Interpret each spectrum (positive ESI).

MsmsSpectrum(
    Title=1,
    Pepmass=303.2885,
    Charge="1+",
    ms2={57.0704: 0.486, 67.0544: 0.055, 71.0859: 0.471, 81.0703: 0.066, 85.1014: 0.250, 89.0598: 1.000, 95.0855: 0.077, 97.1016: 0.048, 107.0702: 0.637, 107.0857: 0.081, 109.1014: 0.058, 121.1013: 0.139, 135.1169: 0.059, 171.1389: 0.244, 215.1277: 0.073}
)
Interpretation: Tentatively 2-(2-tetradecoxyethoxy)ethanol, CCCCCCCCCCCCCCOCCOCCO or a related isomer (C18H38O3, [M+H]+). (p = 0.55). Eluted at 8.0 min.
Chance of each structure for C18H38O3 [M+H]+: 2-(2-tetradecoxyethoxy)ethanol, CCCCCCCCCCCCCCOCCOCCO 0.55; none of these 0.45
Annotated peaks: m/z 135.1169 C10H15+ (C8H24O3 lost); m/z 121.1013 C9H13+ (C9H26O3 lost); m/z 109.1014 C8H13+ (C10H26O3 lost); m/z 107.0857 C8H11+ (C10H28O3 lost); m/z 107.0702 C4H11O3+ (C14H28 lost); m/z 97.1016 C7H13+; m/z 95.0855 C7H11+; m/z 85.1014 C6H13+; m/z 81.0703 C6H9+; m/z 71.0859 C5H11+; m/z 67.0544 C5H7+; m/z 57.0704 C4H9+

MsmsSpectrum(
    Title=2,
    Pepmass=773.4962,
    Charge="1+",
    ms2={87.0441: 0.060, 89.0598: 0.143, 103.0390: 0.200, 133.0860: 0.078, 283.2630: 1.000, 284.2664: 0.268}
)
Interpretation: Low-mass fragments fit 103.0390 C4H7O3+, 89.0598 C4H9O2+, 87.0441 C4H7O2+. Eluted at 8.1 min.

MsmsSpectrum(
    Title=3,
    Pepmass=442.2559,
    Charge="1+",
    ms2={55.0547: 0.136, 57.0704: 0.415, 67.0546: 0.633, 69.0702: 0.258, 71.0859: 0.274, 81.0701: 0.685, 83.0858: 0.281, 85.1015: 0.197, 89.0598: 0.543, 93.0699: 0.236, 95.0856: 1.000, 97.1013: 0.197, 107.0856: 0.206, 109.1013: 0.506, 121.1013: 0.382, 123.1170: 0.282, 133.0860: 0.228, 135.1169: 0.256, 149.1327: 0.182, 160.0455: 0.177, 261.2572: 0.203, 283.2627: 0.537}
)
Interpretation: Tentative composition C24H37NNaO5+. Another ion of the same compound would help confirm this. (p = 0.59). Eluted at 8.1 min.
Annotated peaks: m/z 283.2627 C18H35O2+ (C6H2NNaO3 lost); m/z 261.2572 C19H33+ (C5H4NNaO5 lost); m/z 149.1327 C11H17+; m/z 135.1169 C10H15+; m/z 123.1170 C9H15+; m/z 121.1013 C9H13+; m/z 109.1013 C8H13+; m/z 107.0856 C8H11+; m/z 97.1013 C7H13+; m/z 95.0856 C7H11+; m/z 93.0699 C7H9+; m/z 85.1015 C6H13+; m/z 83.0858 C6H11+; m/z 81.0701 C6H9+; m/z 71.0859 C5H11+; m/z 69.0702 C5H9+; m/z 67.0546 C5H7+; m/z 57.0704 C4H9+; m/z 55.0547 C4H7+

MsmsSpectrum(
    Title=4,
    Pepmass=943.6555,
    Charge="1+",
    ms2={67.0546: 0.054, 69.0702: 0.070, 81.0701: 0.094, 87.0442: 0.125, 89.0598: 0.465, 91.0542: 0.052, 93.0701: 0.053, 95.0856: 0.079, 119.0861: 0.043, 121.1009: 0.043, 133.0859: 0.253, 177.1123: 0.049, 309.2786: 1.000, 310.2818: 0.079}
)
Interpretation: Low-mass fragments fit 95.0856 C7H11+, 93.0701 C7H9+, 91.0542 C7H7+, 89.0598 C4H9O2+, 87.0442 C4H7O2+, 81.0701 C6H9+, 69.0702 C5H9+, 67.0546 C5H7+. Eluted at 8.1 min.

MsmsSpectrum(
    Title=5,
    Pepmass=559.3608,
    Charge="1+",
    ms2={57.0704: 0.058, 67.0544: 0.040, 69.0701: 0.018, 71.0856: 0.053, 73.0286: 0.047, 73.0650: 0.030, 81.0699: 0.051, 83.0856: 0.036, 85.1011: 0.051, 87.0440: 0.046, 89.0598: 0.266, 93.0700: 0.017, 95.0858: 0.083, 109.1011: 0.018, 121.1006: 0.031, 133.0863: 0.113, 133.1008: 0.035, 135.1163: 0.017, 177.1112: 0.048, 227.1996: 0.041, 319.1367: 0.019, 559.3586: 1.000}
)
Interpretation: Low-mass fragments fit 135.1163 C10H15+, 121.1006 C9H13+, 109.1011 C8H13+, 95.0858 C7H11+, 93.0700 C7H9+, 89.0598 C4H9O2+, 87.0440 C4H7O2+, 85.1011 C6H13+, 83.0856 C6H11+, 81.0699 C6H9+, 73.0650 C4H9O+, 73.0286 C3H5O2+, 71.0856 C5H11+, 69.0701 C5H9+, 67.0544 C5H7+, 57.0704 C4H9+. Eluted at 8.3 min.

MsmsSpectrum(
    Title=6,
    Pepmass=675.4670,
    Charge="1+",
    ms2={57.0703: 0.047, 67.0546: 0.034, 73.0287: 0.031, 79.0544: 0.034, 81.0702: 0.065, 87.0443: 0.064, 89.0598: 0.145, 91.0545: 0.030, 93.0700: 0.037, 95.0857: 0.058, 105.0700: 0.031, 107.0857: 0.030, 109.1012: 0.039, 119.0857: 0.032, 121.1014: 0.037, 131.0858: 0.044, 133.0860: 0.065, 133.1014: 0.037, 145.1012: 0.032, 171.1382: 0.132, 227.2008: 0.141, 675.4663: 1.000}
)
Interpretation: Tentative composition C34H68NaO11+. Another ion of the same compound would help confirm this. (p = 0.61). Eluted at 8.3 min.
Annotated peaks: m/z 675.4663 C34H68NaO11+ (precursor); m/z 227.2008 C14H27O2+; m/z 171.1382 C10H19O2+; m/z 145.1012 C11H13+; m/z 121.1014 C9H13+; m/z 119.0857 C9H11+; m/z 109.1012 C8H13+; m/z 107.0857 C8H11+; m/z 105.0700 C8H9+; m/z 95.0857 C7H11+; m/z 93.0700 C7H9+; m/z 91.0545 C7H7+; m/z 89.0598 C4H9O2+; m/z 87.0443 C4H7O2+; m/z 81.0702 C6H9+; m/z 79.0544 C6H7+; m/z 73.0287 C3H5O2+; m/z 67.0546 C5H7+; m/z 57.0703 C4H9+

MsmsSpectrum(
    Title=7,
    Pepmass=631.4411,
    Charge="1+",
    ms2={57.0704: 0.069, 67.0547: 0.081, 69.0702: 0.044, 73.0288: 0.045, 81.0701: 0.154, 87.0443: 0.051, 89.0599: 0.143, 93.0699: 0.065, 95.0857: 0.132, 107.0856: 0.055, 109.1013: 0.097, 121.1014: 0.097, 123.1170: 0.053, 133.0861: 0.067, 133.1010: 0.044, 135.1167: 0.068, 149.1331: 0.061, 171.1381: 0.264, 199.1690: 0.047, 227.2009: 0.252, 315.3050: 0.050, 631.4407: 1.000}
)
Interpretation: Candidate ion formulas, none certain: C34H63O10+ (100% of fragment height). The first would be C34H62O10 as [M+H]+. Under C34H63O10+: fragment formulas: 315.3050 C23H39+, 227.2009 C14H27O2+, 199.1690 C12H23O2+, 171.1381 C10H19O2+, 149.1331 C11H17+, 135.1167 C10H15+, 123.1170 C9H15+, 121.1014 C9H13+, 109.1013 C8H13+, 107.0856 C8H11+, 95.0857 C7H11+, 93.0699 C7H9+, 87.0443 C4H7O2+, 81.0701 C6H9+, 73.0288 C3H5O2+, 69.0702 C5H9+, 67.0547 C5H7+, 57.0704 C4H9+. Eluted at 8.4 min.

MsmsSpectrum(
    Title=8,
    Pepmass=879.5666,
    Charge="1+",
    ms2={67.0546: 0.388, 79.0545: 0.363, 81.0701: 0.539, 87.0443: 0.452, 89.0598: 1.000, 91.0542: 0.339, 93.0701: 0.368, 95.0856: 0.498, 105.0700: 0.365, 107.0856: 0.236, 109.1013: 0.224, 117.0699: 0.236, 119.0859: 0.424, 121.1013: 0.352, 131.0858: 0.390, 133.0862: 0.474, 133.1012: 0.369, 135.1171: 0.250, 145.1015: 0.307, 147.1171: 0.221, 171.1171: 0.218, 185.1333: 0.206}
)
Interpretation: Low-mass fragments fit 171.1171 C13H15+, 147.1171 C11H15+, 145.1015 C11H13+, 135.1171 C10H15+, 121.1013 C9H13+, 119.0859 C9H11+, 117.0699 C9H9+, 109.1013 C8H13+, 107.0856 C8H11+, 105.0700 C8H9+, 95.0856 C7H11+, 93.0701 C7H9+, 91.0542 C7H7+, 89.0598 C4H9O2+, 87.0443 C4H7O2+, 81.0701 C6H9+, 79.0545 C6H7+, 67.0546 C5H7+. Eluted at 8.4 min.

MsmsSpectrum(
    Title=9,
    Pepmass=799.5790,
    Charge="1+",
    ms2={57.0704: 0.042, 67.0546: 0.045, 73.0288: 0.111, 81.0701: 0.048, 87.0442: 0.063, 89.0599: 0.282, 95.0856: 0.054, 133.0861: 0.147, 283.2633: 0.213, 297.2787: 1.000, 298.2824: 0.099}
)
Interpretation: Tentative composition C41H83O14+. Another ion of the same compound would help confirm this. (p = 0.52). Eluted at 8.4 min.
Annotated peaks: m/z 297.2787 C19H37O2+; m/z 283.2633 C18H35O2+; m/z 95.0856 C7H11+; m/z 89.0599 C4H9O2+; m/z 87.0442 C4H7O2+; m/z 81.0701 C6H9+; m/z 73.0288 C3H5O2+; m/z 67.0546 C5H7+; m/z 57.0704 C4H9+

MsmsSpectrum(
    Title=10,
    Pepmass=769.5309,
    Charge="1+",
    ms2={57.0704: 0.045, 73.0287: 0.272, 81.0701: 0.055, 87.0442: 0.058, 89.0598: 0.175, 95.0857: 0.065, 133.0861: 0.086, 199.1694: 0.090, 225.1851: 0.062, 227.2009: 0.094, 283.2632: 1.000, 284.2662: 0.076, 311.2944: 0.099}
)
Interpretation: Low-mass fragments fit 95.0857 C7H11+, 89.0598 C4H9O2+, 87.0442 C4H7O2+, 81.0701 C6H9+, 73.0287 C3H5O2+. Eluted at 8.5 min.

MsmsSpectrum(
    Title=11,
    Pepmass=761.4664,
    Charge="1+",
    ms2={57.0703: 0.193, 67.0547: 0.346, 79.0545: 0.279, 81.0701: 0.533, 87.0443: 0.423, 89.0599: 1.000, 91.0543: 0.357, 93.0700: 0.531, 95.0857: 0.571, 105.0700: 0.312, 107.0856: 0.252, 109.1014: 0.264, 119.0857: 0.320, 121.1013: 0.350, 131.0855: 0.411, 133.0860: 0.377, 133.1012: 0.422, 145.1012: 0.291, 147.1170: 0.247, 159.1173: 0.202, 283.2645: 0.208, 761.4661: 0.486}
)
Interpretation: Low-mass fragments fit 159.1173 C12H15+, 147.1170 C11H15+, 145.1012 C11H13+, 121.1013 C9H13+, 119.0857 C9H11+, 109.1014 C8H13+, 107.0856 C8H11+, 105.0700 C8H9+, 95.0857 C7H11+, 93.0700 C7H9+, 91.0543 C7H7+, 89.0599 C4H9O2+, 87.0443 C4H7O2+, 81.0701 C6H9+, 79.0545 C6H7+, 67.0547 C5H7+, 57.0703 C4H9+. Eluted at 8.5 min.

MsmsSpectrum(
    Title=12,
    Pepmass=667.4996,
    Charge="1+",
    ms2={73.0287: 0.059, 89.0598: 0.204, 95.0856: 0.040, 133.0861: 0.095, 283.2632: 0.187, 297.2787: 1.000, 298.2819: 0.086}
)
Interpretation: Candidate ion formulas, none certain: C35H71O11+ (94% of fragment height). Low-mass fragments fit 89.0598 C4H9O2+, 73.0287 C3H5O2+. Eluted at 8.5 min.

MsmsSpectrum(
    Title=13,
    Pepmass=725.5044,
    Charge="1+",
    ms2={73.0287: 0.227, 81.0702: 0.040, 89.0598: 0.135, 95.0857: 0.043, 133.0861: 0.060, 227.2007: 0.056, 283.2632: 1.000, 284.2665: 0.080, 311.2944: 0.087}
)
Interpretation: Candidate ion formulas, none certain: C37H73O13+ (94% of fragment height). Low-mass fragments fit 89.0598 C4H9O2+, 73.0287 C3H5O2+. Eluted at 8.5 min.

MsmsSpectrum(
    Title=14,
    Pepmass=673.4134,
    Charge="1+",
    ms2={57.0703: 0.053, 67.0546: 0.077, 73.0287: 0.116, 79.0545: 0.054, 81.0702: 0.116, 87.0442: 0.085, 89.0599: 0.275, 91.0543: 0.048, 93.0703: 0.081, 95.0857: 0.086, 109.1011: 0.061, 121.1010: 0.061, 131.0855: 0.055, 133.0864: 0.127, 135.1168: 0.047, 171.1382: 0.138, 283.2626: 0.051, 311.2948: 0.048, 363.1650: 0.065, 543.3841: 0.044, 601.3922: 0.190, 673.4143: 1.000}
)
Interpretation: Low-mass fragments fit 171.1382 C10H19O2+, 135.1168 C10H15+, 121.1010 C9H13+, 109.1011 C8H13+, 95.0857 C7H11+, 93.0703 C7H9+, 91.0543 C7H7+, 89.0599 C4H9O2+, 87.0442 C4H7O2+, 81.0702 C6H9+, 79.0545 C6H7+, 73.0287 C3H5O2+, 67.0546 C5H7+, 57.0703 C4H9+. Eluted at 8.5 min.

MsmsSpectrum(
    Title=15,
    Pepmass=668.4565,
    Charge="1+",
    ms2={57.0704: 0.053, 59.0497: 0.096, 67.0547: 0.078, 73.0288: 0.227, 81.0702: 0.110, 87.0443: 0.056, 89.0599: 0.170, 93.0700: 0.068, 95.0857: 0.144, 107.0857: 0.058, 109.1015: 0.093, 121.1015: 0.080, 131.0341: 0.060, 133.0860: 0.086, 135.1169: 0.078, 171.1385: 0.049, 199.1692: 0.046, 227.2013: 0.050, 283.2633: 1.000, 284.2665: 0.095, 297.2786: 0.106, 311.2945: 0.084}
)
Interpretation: Candidate ion formulas, none certain: C33H66NO12+ (95% of fragment height). The first would be C33H62O12 as [M+NH4]+. Under C33H66NO12+: fragment formulas: 311.2945 C20H39O2+, 297.2786 C19H37O2+, 283.2633 C18H35O2+, 227.2013 C14H27O2+, 199.1692 C12H23O2+, 171.1385 C10H19O2+, 135.1169 C10H15+, 131.0341 C5H7O4+, 121.1015 C9H13+, 109.1015 C8H13+, 107.0857 C8H11+, 95.0857 C7H11+, 93.0700 C7H9+, 89.0599 C4H9O2+, 87.0443 C4H7O2+, 81.0702 C6H9+, 73.0288 C3H5O2+, 67.0547 C5H7+, 59.0497 C3H7O+, 57.0704 C4H9+. Eluted at 8.6 min.

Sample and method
MS platform: Q Exactive
Study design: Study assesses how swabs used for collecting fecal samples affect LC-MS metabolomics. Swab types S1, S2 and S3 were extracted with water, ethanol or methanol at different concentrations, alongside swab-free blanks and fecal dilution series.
Run type: blank
Method: C18 RP-UHPLC Q Exactive positive
Study: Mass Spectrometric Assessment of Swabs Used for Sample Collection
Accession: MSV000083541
